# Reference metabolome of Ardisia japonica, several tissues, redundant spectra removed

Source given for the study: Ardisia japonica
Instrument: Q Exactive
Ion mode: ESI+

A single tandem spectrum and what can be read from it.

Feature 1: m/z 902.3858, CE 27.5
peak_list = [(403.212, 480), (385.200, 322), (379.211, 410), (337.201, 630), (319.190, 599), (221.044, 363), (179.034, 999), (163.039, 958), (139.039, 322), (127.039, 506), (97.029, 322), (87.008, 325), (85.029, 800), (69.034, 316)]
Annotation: Low-mass fragments fit 139.039 C7H7O3+, 127.039 C6H7O3+, 97.029 C5H5O2+, 87.008 C3H3O3+, 85.029 C4H5O2+.
